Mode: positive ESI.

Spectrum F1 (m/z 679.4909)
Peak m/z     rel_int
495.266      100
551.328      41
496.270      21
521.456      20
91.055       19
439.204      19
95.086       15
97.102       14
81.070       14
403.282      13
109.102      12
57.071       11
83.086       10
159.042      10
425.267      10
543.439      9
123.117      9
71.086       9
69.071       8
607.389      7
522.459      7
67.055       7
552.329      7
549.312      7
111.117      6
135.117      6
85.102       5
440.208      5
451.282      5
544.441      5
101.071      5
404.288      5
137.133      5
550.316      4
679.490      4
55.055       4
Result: Ion formula C41H68NaO6+; adduct and structure open. Another ion of the same compound would help confirm this. Some main peaks are unassigned, so the spectrum may be mixed. Elutes at 23.6 min.

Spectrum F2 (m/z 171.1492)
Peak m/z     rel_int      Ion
171.149      100          precursor
89.071       64           C3H9N2O+ (loss of C6H10)
72.045       35           C3H6NO+ (loss of C6H13N)
87.056       32           C3H7N2O+ (loss of C6H12)
59.061       32           C2H7N2+
100.087      19
128.082      13
101.071      12           C4H9N2O+ (loss of C5H10)
60.045       12           C2H6NO+
130.159      7
92.050       6            C6H6N+ (loss of C3H13NO)
92.127       6
93.058       6
83.086       5            C6H11+ (loss of C3H8N2O)
83.061       5            C4H7N2+ (loss of C5H12O)
110.071      3
139.843      3
140.098      3
138.985      3
159.082      3
76.004       2
58.023       2
78.968       2
Result: Ion C9H19N2O+, likely [M+H]+ of C9H18N2O; structure open. Estimated probability 0.87. Elutes at 23.6 min.

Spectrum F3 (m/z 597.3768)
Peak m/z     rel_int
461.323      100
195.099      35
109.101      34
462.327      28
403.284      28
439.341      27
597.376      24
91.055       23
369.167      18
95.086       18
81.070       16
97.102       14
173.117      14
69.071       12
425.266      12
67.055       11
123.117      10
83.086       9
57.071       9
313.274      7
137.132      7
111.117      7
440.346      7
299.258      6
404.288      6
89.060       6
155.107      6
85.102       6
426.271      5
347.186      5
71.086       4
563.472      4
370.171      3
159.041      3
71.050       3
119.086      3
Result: Low-mass fragments fit 173.117 C9H17O3+, 155.107 C9H15O2+, 137.132 C10H17+, 123.117 C9H15+, 111.117 C8H15+, 109.101 C8H13+, 97.102 C7H13+, 95.086 C7H11+, 91.055 C7H7+, 89.060 C4H9O2+, 85.102 C6H13+, 83.086 C6H11+, 81.070 C6H9+. Possible markers: 91.055 (benzyl or tropylium). Formula: undetermined. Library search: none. Elutes at 23.6 min.

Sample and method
Sample origin: Streptomyces nojiriensis
Instrument: Q Exactive HF
Study design: Test upload of LC-MS data from Streptomyces nojiriensis, strain JCM3382, with three runs that appear to be replicates.
Strain: JCM3382
Title: Test upload 20210730 test Data set
